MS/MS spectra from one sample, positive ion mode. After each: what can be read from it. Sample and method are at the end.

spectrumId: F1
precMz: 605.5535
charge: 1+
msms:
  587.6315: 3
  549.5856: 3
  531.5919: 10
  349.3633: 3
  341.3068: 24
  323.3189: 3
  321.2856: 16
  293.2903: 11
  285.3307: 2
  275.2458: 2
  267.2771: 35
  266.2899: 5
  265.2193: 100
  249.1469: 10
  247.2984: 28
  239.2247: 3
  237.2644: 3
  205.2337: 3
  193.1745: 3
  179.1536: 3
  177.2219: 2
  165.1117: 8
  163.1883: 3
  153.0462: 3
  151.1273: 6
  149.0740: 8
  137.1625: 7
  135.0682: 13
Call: Ion formula C39H73O4+; adduct and structure open. A better scan would help confirm this. Much of the strong signal is not assigned to this ion. Eluted at 1467 s.

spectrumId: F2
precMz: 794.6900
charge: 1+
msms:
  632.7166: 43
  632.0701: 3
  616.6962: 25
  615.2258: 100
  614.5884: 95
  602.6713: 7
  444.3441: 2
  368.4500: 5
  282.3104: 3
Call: Ion formula C48H92NO7+; adduct and structure open. A better scan would help confirm this. Eluted at 1475 s.

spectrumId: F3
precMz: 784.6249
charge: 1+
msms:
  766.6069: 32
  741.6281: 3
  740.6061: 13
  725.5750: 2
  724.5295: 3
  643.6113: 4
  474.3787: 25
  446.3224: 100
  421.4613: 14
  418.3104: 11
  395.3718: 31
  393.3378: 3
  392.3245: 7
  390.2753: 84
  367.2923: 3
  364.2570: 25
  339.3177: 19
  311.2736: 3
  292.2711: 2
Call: Ion formula probably C45H87NO7P+. Eluted at 1447 s.

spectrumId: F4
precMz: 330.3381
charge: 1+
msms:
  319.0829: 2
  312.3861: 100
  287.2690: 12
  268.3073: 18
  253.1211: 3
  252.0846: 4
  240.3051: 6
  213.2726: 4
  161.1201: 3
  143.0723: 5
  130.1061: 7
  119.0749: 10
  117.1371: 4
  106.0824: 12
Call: Ion formula probably C20H44NO2+. Much of the strong signal is not assigned to this ion. Eluted at 1469 s.

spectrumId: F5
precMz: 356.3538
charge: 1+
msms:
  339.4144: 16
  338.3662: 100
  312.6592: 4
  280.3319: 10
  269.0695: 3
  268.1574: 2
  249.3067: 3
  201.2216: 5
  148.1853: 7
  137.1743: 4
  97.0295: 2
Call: Ion formula C22H46NO2+; adduct and structure open. Much of the strong signal is not assigned to this ion. Eluted at 1466 s.

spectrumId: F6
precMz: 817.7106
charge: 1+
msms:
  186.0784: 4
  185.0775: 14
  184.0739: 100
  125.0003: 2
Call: Tentatively the lipid SM 42:1;O2 (C47H95N2O6P, [M+H]+). The selected precursor is its M+2 isotope peak. (p = 0.56). Eluted at 1474 s.

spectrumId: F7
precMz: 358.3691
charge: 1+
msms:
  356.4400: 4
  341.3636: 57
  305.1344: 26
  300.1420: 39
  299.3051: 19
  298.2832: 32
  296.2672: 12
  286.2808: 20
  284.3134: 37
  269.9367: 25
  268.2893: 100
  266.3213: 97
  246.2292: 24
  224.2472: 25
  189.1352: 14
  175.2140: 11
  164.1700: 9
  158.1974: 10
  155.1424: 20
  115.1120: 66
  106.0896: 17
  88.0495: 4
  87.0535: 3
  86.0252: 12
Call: Ion formula probably C22H48NO2+. Much of the strong signal is not assigned to this ion. Eluted at 1457 s.

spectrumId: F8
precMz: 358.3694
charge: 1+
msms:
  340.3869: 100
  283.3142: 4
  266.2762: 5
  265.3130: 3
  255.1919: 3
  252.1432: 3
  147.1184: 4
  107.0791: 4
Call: Ion formula probably C22H48NO2+. Much of the strong signal is not assigned to this ion. Eluted at 1484 s.

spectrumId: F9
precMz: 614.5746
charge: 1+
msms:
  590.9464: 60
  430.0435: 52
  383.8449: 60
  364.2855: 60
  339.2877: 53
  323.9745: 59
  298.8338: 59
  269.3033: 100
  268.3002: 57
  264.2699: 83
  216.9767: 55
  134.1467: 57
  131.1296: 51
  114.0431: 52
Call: Ion formula probably C37H76NO5+. Eluted at 1462 s.

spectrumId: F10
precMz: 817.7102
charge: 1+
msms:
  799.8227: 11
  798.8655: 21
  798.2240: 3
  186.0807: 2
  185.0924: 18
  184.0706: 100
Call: Ion formula probably C47H96N2O6P+. The selected precursor is its M+2 isotope peak. Eluted at 1465 s.

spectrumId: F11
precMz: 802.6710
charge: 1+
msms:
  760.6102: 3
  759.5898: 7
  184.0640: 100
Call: Ion formula probably C46H93NO7P+. A better scan would help confirm this. Eluted at 1451 s.

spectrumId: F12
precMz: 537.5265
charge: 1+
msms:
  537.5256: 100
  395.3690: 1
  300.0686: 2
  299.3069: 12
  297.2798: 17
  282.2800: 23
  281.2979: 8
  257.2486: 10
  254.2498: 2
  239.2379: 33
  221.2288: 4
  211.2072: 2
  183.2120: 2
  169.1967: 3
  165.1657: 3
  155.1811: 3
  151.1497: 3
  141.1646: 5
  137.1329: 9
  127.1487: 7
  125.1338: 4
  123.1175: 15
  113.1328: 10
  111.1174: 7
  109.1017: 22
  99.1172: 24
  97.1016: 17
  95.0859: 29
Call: Tentative formulas, best first: C35H69O3+ (score 0.66, explains 73%). If right, neutral C35H68O3, [M+H]+. If C35H69O3+: main product ions: 297.2798 C19H37O2+, 257.2486 C16H33O2+, 239.2379 C16H31O+, 211.2072 C14H27O+, 183.2120 C13H27+, 169.1967 C12H25+, 155.1811 C11H23+, 151.1497 C11H19+, 141.1646 C10H21+, 137.1329 C10H17+, 127.1487 C9H19+, 125.1338 C9H17+, 123.1175 C9H15+, 113.1328 C8H17+, 111.1174 C8H15+, 109.1017 C8H13+, 99.1172 C7H15+, 97.1016 C7H13+, 95.0859 C7H11+. Eluted at 1470 s.

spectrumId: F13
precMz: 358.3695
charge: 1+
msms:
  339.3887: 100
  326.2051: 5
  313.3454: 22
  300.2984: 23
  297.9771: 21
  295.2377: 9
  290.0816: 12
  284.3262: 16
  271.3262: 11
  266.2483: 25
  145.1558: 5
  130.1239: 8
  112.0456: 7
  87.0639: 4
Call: Ion formula probably C22H48NO2+. Eluted at 1449 s.

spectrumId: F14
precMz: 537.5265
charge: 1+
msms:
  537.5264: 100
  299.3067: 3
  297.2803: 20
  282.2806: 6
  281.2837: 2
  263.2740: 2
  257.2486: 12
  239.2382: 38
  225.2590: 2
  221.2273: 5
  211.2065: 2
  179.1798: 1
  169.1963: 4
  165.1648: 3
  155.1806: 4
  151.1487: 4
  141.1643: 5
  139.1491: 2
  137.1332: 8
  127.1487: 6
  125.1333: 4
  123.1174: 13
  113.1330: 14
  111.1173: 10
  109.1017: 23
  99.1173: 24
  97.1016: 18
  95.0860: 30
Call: Tentative formulas, best first: C35H69O3+ (score 0.88, explains 94%). If right, neutral C35H68O3, [M+H]+. If C35H69O3+: assigned ions: 297.2803 C19H37O2+, 263.2740 C19H35+, 257.2486 C16H33O2+, 239.2382 C16H31O+, 225.2590 C16H33+, 221.2273 C16H29+, 211.2065 C14H27O+, 169.1963 C12H25+, 165.1648 C12H21+, 155.1806 C11H23+, 151.1487 C11H19+, 141.1643 C10H21+, 139.1491 C10H19+, 137.1332 C10H17+, 127.1487 C9H19+, 125.1333 C9H17+, 123.1174 C9H15+, 113.1330 C8H17+, 111.1173 C8H15+, 109.1017 C8H13+, 99.1173 C7H15+, 97.1016 C7H13+, 95.0860 C7H11+. Eluted at 1461 s.

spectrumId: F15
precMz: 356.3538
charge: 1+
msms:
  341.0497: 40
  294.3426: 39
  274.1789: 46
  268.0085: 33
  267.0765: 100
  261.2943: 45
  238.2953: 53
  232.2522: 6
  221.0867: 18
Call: Ion formula C22H46NO2+; adduct and structure open. Much of the strong signal is not assigned to this ion. Eluted at 1479 s.

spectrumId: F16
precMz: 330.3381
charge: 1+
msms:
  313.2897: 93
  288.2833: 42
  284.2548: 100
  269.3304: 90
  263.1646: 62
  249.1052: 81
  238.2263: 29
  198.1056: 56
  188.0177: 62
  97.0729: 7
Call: Ion C20H44NO2+, likely [M+NH4]+ of C20H40O2; structure open. Much of the strong signal is not assigned to this ion. Eluted at 1453 s.

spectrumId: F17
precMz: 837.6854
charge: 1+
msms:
  837.6912: 26  # precursor
  778.6124: 48  # C44H86NNaO6P+ (C3H9N lost)
  654.6193: 100
  632.6374: 3
  614.6271: 2
  146.9825: 13  # C2H5NaO4P+
  92.9643: 4
Call: Probably SM 42:1;O2, C47H95N2O6P, as [M+Na]+. (p = 0.83). Eluted at 1473 s.

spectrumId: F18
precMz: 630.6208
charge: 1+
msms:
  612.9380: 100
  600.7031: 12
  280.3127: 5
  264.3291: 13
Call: Ion formula C42H80NO2+; adduct and structure open. A better scan would help confirm this. Much of the strong signal is not assigned to this ion. Eluted at 1484 s.

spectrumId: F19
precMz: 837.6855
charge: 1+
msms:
  837.6862: 5  # precursor
  779.6159: 4
  778.6124: 49  # C44H86NNaO6P+ (C3H9N lost)
  655.6224: 8
  654.6191: 100
  632.6373: 3
  614.6266: 2
  146.9825: 15  # C2H5NaO4P+
Call: Probably SM 42:1;O2, C47H95N2O6P, as [M+Na]+. (p = 0.83). Eluted at 1464 s.

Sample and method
Organism: Homo sapiens
Acquired on: LTQ Orbitrap Velos
Sample metadata: time: 48 h; strain: HEK293T; material: cells; treatment: viral protein NSP1 plasmid
Study: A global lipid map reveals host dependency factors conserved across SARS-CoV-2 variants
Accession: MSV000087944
